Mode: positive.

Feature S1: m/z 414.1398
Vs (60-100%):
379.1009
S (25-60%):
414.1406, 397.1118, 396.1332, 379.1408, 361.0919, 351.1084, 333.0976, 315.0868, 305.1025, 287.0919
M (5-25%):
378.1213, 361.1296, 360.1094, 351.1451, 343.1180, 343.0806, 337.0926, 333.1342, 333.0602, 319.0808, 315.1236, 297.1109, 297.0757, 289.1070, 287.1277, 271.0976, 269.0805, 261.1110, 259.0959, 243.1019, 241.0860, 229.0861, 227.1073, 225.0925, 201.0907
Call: Likely formula C18H20O10 ([M+NH4]+, ion C18H24NO10+). tR 0.5 min.
Assigned peaks: 414.1406: C18H24NO10+ precursor; 397.1118: C18H21O10+ (NH3 lost); 361.0919: C18H17O8+ (2 H2O + NH3 lost); 351.1084: C17H19O8+ (CH5NO2 lost); 343.0806: C18H15O7+ (H9NO3 lost); 337.0926: C16H17O8+ (C2H7NO2 lost); 333.0976: C17H17O7+ (CH7NO3 lost); 333.0602: C16H13O8+ (C2H11NO2 lost); 319.0808: C16H15O7+ (C2H9NO3 lost); 315.0868: C17H15O6+ (CH9NO4 lost); 305.1025: C16H17O6+; 297.0757: C17H13O5+; 289.1070: C16H17O5+; 287.1277: C17H19O4+; 287.0919: C16H15O5+; 269.0805: C16H13O4+; 259.0959: C15H15O4+; 243.1019: C15H15O3+; 241.0860: C15H13O3+; 229.0861: C14H13O3+; 227.1073: C15H15O2+; 201.0907: C13H13O2+

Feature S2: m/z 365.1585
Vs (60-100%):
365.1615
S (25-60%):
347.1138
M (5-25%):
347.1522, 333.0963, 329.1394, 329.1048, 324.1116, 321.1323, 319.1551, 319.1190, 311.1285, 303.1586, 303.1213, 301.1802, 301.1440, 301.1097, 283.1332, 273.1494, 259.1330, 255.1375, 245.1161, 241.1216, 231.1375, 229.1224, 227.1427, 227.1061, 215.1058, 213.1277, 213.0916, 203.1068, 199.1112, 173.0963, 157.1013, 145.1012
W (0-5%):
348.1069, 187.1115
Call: Likely formula C19H24O7 ([M+H]+, ion C19H25O7+). tR 0.7 min.
Assigned peaks: 365.1615: C19H25O7+ precursor; 321.1323: C17H21O6+ (C2H4O lost); 311.1285: C19H19O4+ (3 H2O lost); 303.1586: C18H23O4+ (CH2O3 lost); 301.1440: C18H21O4+ (CH2O2 + H2O lost); 283.1332: C18H19O3+ (CH6O4 lost); 273.1494: C17H21O3+ (C2H4O4 lost); 259.1330: C16H19O3+; 255.1375: C17H19O2+; 241.1216: C16H17O2+; 231.1375: C15H19O2+; 229.1224: C15H17O2+; 227.1427: C16H19O+; 227.1061: C15H15O2+; 215.1058: C14H15O2+; 213.1277: C15H17O+; 213.0916: C14H13O2+; 203.1068: C13H15O2+; 199.1112: C14H15O+; 187.1115: C13H15O+; 173.0963: C12H13O+; 157.1013: C12H13+; 145.1012: C11H13+

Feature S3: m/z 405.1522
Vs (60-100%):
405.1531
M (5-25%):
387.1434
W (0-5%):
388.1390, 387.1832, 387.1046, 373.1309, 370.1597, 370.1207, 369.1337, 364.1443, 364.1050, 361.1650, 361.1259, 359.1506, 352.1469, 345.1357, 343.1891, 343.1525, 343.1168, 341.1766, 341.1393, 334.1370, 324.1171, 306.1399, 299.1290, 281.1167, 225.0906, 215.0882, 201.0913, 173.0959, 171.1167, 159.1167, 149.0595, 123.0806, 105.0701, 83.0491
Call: Best ion formula, uncertain: C19H26NaO8+. tR 0.7 min.

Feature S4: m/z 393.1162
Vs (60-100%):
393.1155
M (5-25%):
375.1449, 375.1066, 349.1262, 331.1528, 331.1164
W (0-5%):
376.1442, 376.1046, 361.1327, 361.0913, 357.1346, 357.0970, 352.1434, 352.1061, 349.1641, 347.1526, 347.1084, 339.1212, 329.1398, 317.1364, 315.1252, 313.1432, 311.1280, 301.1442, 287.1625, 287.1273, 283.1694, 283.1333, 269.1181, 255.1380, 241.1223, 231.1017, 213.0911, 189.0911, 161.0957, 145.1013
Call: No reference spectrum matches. Formula: undetermined. Precursor loses H2O to 375.1066, CO2 to 349.1262. Small ions: 161.0957 C11H13O+, 145.1013 C11H13+. tR 0.7 min.

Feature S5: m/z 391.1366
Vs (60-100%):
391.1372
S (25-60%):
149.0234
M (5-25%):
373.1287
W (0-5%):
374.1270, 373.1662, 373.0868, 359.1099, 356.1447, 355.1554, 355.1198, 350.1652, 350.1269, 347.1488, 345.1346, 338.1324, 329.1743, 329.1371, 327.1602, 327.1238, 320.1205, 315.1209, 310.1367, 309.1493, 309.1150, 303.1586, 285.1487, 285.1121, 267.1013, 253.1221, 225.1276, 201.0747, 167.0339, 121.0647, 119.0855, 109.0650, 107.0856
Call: Likely formula C18H24O8 ([M+Na]+, ion C18H24NaO8+). Another ion of the same compound would help confirm this. tR 0.7 min.
Assigned peaks: 391.1372: C18H24NaO8+ precursor; 359.1099: C17H20NaO7+ (CH4O lost); 167.0339: C8H7O4+; 149.0234: C8H5O3+

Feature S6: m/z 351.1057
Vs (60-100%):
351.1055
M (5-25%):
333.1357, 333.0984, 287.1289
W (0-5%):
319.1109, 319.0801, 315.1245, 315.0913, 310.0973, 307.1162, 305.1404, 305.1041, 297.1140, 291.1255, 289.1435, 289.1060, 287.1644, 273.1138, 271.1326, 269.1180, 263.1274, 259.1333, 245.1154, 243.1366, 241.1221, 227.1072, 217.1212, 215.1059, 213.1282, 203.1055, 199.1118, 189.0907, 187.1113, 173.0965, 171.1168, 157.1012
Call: Best ion formula, uncertain: C17H19O8+. Possibly formed in the source. tR 0.7 min.

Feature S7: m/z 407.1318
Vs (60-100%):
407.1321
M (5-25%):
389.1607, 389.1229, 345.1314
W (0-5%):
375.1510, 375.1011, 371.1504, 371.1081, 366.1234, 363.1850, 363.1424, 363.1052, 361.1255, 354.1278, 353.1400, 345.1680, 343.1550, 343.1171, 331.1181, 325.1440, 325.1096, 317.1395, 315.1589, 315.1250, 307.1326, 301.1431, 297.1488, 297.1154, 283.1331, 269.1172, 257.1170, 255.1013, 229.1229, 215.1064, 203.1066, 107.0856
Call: Best ion formula, uncertain: C18H24NaO9+. A better scan would help confirm this. tR 0.6 min.

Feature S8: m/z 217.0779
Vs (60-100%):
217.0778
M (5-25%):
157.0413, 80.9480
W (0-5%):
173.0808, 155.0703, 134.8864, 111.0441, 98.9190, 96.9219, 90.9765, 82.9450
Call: Best ion formula, uncertain: C13H14OP+. tR 0.6 min.

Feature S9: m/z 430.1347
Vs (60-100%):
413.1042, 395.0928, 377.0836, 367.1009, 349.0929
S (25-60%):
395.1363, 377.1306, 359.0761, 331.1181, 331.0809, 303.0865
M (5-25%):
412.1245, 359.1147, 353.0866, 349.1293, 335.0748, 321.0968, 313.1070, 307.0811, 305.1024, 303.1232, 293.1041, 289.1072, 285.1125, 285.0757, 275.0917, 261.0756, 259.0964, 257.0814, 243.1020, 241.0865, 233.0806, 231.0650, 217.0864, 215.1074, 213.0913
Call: Ion formula C18H24NO11+; adduct and structure open. tR 0.6 min.
Assigned peaks: 412.1245: C18H22NO10+ (H2O lost); 377.1306: C15H23NO10+•; 359.0761: C18H15O8+ (H9NO3 lost); 353.0866: C16H17O9+ (C2H7NO2 lost); 349.0929: C17H17O8+ (CH7NO3 lost); 331.0809: C17H15O7+ (CH9NO4 lost); 321.0968: C16H17O7+; 307.0811: C15H15O7+; 305.1024: C16H17O6+; 303.1232: C17H19O5+; 303.0865: C16H15O6+; 289.1072: C16H17O5+; 285.1125: C17H17O4+; 285.0757: C16H13O5+; 275.0917: C15H15O5+; 261.0756: C14H13O5+; 259.0964: C15H15O4+; 257.0814: C15H13O4+; 243.1020: C15H15O3+; 241.0865: C15H13O3+; 233.0806: C13H13O4+; 231.0650: C13H11O4+; 217.0864: C13H13O3+; 215.1074: C14H15O2+; 213.0913: C14H13O2+

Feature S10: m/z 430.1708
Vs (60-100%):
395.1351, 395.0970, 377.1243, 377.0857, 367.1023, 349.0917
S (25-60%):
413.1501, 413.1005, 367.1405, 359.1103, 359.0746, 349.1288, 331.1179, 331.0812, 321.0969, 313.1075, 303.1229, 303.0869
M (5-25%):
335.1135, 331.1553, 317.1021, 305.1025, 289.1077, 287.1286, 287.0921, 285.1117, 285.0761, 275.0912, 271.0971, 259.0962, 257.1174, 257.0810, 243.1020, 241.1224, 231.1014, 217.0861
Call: Likely formula C19H24O10 ([M+NH4]+, ion C19H28NO10+). tR 0.5 min.
Assigned peaks: 377.1243: C19H21O8+ (2 H2O + NH3 lost); 367.1023: C17H19O9+ (C2H9NO lost); 349.1288: C18H21O7+ (CH7NO3 lost); 349.0917: C17H17O8+ (C2H11NO2 lost); 335.1135: C17H19O7+ (C2H9NO3 lost); 331.1179: C18H19O6+ (CH9NO4 lost); 331.0812: C17H15O7+ (C2H13NO3 lost); 321.0969: C16H17O7+; 317.1021: C17H17O6+; 313.1075: C18H17O5+; 305.1025: C16H17O6+; 303.1229: C17H19O5+; 303.0869: C16H15O6+; 289.1077: C16H17O5+; 287.1286: C17H19O4+; 287.0921: C16H15O5+; 285.1117: C17H17O4+; 285.0761: C16H13O5+; 271.0971: C16H15O4+; 257.1174: C16H17O3+; 241.1224: C16H17O2+; 231.1014: C14H15O3+; 217.0861: C13H13O3+

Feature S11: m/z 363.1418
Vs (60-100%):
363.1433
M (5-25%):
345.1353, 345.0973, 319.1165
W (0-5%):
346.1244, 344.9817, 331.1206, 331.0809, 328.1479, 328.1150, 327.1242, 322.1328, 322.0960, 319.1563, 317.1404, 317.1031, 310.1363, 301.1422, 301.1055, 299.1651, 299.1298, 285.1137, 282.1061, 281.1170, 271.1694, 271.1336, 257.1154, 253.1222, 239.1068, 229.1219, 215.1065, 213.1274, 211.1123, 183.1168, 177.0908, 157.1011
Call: Reads as metal adduct ion. tR 0.7 min.

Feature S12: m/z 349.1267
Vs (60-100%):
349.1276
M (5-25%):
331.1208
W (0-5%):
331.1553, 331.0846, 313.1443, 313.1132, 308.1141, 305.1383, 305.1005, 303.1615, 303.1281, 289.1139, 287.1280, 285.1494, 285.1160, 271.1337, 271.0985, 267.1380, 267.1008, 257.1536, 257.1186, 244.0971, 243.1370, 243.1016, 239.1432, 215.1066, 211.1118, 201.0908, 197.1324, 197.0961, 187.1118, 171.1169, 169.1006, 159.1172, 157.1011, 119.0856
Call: Reads as calcium adduct ion (CaC16H25N2O2S+). tR 0.7 min.

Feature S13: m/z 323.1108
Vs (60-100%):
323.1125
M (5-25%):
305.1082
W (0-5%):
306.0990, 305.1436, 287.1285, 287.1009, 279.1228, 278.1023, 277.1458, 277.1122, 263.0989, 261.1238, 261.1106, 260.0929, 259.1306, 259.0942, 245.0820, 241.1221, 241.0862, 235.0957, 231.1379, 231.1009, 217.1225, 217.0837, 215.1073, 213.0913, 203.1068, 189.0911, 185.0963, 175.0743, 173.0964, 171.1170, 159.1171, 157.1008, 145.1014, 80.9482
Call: Reads as calcium adduct ion (CaC14H23N2O2S+). tR 0.6 min.

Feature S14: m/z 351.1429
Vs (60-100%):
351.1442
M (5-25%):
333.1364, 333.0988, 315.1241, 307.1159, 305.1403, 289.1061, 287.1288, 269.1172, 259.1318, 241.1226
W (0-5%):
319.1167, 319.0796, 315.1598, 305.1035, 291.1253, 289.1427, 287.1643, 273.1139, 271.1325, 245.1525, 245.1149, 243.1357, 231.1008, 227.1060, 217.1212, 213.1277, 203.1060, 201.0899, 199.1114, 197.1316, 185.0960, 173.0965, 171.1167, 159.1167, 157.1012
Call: Best ion formula, uncertain: C18H23O7+. A better scan would help confirm this. tR 0.7 min.

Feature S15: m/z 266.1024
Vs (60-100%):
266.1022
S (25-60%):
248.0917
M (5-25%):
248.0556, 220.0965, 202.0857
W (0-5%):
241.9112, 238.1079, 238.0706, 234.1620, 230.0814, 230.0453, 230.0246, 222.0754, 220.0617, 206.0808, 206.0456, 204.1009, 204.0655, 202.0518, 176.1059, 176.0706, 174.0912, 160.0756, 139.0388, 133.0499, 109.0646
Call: Tentatively CC12C=CC3(O1)C(C(=O)N1CCCOC13)C2C(=O)O (C13H15NO5, [M+H]+). tR 0.5 min.
Assigned peaks: 266.1022: C13H16NO5+ precursor; 248.0917: C13H14NO4+ (H2O lost); 230.0814: C13H12NO3+ (2 H2O lost); 220.0965: C12H14NO3+ (CH2O2 lost); 206.0808: C11H12NO3+ (C2H4O2 lost); 204.1009: C12H14NO2+ (CH2O3 lost); 202.0857: C12H12NO2+ (CH2O2 + H2O lost); 174.0912: C11H12NO+ (C2H4O4 lost)
Candidates for C13H15NO5 [M+H]+, with the chance of each: 62% CC12C=CC3(O1)C(C(=O)N1CCCOC13)C2C(=O)O; 5% CCC1(O)c2cc3n(c(=O)c2COC1O)CCC3=O; 33% not listed

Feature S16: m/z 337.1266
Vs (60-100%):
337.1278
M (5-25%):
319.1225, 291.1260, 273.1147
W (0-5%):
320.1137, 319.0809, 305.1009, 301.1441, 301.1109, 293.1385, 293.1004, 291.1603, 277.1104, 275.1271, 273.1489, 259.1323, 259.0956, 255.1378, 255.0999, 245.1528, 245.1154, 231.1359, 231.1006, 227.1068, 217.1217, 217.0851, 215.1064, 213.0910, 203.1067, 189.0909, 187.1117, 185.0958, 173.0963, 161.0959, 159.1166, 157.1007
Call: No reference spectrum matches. Formula: undetermined. Precursor loses CH4O to 305.1009. Small ions: 159.1166 C12H15+, 157.1007 C12H13+. tR 0.7 min.

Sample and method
Source given for the study: environmental samples
Acquired on: Q Exactive
Preparation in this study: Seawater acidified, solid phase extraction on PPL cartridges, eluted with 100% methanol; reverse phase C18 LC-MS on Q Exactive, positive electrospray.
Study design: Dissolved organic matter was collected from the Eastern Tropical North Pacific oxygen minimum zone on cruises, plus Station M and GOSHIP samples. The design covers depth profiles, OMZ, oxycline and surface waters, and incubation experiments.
Extract: solid phase extraction (PPL), methanol
Method: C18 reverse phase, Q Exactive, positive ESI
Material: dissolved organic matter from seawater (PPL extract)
Title: Lab ETNP 2017 and 2018
